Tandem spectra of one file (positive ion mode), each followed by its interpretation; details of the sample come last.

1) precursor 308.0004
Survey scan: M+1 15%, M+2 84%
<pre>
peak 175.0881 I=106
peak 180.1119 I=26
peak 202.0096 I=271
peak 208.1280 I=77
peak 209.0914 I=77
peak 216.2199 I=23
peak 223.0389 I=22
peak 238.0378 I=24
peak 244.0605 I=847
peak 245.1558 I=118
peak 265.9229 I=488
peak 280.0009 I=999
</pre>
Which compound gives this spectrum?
Reads as inorganic or metal-containing ion. A better scan would help confirm this. tR 0.0 min. Collision energy 35.

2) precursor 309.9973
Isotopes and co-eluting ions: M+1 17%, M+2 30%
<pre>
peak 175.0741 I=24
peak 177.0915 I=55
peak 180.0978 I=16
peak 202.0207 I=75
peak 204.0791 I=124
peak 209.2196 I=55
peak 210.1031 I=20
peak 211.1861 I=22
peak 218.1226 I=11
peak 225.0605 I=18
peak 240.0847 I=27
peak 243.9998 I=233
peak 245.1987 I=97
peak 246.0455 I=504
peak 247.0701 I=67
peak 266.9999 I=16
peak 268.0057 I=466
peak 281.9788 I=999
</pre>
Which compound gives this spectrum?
Reads as inorganic or metal-containing ion. A better scan would help confirm this. tR 0.0 min. Collision energy 35.

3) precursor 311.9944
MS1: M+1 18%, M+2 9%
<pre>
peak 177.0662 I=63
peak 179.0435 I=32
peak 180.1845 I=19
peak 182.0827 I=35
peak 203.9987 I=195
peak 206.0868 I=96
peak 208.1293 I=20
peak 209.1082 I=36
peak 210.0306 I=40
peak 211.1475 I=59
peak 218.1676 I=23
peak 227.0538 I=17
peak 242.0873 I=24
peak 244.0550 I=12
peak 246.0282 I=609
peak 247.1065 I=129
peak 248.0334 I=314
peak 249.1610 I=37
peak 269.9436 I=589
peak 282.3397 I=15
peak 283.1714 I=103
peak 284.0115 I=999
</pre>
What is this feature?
Reads as inorganic or metal-containing ion. A better scan would help confirm this. tR 0.0 min. Collision energy 35.

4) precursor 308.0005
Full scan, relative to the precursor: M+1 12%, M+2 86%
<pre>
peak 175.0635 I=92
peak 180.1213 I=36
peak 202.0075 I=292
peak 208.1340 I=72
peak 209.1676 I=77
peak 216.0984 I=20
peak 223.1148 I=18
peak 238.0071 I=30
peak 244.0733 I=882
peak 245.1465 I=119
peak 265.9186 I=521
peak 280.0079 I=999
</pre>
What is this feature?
Reads as inorganic or metal-containing ion. A better scan would help confirm this. tR 0.1 min. Collision energy 35.

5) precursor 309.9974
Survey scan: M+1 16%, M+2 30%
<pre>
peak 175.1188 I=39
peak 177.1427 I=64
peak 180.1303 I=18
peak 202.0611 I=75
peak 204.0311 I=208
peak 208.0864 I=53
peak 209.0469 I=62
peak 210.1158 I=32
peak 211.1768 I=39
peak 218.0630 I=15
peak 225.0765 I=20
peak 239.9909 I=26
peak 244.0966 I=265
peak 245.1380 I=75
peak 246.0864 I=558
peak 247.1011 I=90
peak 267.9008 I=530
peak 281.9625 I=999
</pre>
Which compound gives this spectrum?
Reads as inorganic or metal-containing ion. A better scan would help confirm this. tR 0.1 min. Collision energy 35.

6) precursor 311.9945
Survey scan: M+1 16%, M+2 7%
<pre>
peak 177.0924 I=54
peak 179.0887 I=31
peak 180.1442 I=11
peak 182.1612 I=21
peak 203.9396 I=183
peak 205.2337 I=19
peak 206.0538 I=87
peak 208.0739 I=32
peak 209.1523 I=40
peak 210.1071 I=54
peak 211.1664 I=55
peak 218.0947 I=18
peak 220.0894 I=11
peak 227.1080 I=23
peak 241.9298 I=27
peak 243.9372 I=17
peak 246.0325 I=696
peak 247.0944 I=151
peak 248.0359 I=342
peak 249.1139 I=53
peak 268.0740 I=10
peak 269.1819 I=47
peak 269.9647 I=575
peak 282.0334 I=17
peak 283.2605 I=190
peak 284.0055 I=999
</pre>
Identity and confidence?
Reads as inorganic or metal-containing ion. A better scan would help confirm this. tR 0.1 min. Collision energy 35.

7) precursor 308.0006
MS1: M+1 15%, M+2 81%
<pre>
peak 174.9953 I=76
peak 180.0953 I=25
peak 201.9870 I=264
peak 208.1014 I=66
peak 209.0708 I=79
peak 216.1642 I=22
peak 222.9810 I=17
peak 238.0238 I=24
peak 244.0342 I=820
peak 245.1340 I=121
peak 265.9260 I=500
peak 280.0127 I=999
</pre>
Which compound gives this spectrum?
Reads as inorganic or metal-containing ion. A better scan would help confirm this. tR 0.1 min. Collision energy 35.

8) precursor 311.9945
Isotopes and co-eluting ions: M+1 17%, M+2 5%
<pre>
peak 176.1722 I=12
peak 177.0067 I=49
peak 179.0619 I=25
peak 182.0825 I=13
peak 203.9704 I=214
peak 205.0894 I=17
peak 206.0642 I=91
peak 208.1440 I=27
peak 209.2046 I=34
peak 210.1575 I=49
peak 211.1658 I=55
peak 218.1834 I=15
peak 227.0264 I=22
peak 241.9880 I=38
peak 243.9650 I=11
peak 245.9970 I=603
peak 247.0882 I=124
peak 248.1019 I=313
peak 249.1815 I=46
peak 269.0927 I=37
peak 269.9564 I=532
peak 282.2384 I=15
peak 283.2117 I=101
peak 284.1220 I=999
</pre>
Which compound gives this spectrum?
Reads as inorganic or metal-containing ion. A better scan would help confirm this. tR 0.1 min. Collision energy 35.

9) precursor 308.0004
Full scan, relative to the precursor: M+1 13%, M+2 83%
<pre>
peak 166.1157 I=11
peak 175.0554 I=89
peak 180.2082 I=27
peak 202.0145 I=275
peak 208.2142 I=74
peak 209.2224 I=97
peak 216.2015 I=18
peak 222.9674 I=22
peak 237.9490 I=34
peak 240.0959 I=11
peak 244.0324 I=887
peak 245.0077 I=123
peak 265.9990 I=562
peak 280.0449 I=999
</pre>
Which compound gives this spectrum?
Reads as inorganic or metal-containing ion. A better scan would help confirm this. tR 0.1 min. Collision energy 35.

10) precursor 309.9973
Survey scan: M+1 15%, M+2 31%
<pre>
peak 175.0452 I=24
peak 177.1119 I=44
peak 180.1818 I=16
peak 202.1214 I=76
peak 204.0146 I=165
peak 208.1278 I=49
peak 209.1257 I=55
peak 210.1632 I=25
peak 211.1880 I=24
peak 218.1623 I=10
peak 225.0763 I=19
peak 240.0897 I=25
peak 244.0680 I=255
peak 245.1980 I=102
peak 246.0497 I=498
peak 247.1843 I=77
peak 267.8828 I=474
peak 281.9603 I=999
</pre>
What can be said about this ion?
Reads as inorganic or metal-containing ion. A better scan would help confirm this. tR 0.1 min. Collision energy 35.

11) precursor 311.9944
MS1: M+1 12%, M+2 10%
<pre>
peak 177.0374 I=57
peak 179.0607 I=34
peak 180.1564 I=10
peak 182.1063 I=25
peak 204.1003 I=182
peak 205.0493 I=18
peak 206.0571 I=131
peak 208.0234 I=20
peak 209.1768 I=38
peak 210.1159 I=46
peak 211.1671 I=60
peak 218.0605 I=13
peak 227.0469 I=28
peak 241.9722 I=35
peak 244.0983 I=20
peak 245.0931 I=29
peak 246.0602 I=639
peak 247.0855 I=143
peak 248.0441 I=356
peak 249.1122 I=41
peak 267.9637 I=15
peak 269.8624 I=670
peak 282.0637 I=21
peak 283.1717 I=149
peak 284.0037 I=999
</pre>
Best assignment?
Reads as inorganic or metal-containing ion. A better scan would help confirm this. tR 0.1 min. Collision energy 35.

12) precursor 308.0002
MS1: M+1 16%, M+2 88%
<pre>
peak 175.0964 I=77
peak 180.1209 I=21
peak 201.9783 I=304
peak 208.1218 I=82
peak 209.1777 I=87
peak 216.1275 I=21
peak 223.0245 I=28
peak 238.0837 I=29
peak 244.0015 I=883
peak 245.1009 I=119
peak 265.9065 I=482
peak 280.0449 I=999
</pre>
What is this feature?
Reads as inorganic or metal-containing ion. A better scan would help confirm this. tR 0.1 min. Collision energy 35.

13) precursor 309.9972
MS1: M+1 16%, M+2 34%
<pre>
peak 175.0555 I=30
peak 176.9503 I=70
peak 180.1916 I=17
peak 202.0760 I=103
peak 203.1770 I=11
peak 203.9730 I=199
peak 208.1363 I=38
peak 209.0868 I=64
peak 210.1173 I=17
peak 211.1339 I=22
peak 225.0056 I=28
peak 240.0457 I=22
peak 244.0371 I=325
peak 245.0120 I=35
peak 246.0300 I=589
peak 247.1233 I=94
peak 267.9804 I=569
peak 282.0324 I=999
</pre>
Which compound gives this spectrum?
Reads as inorganic or metal-containing ion. A better scan would help confirm this. tR 0.1 min. Collision energy 35.

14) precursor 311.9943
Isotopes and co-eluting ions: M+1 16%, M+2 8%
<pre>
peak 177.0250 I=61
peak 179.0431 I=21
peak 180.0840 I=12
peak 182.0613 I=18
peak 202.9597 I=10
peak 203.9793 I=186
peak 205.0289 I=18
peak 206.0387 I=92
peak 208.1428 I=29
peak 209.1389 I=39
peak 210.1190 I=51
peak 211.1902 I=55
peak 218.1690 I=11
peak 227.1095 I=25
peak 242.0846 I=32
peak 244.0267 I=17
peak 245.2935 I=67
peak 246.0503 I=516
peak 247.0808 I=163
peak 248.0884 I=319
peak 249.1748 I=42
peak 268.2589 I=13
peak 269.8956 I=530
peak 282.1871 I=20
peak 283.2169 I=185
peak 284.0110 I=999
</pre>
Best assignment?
Reads as inorganic or metal-containing ion. A better scan would help confirm this. tR 0.2 min. Collision energy 35.

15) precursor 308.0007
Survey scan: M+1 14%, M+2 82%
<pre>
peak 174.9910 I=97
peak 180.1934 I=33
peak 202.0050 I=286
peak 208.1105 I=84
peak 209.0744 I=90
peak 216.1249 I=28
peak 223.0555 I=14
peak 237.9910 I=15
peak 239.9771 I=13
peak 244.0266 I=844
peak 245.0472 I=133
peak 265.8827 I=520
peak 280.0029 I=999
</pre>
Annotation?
Reads as inorganic or metal-containing ion. A better scan would help confirm this. tR 0.2 min. Collision energy 35.

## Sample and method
Source given for the study: Brassica oleracea var. capitata
Instrument: LTQ-FT (Thermo Fisher Scientific)
Sample metadata: organism: Brassica oleracea var. capitata; tissue: leaf; cultivar: YR Tenkuu
Title: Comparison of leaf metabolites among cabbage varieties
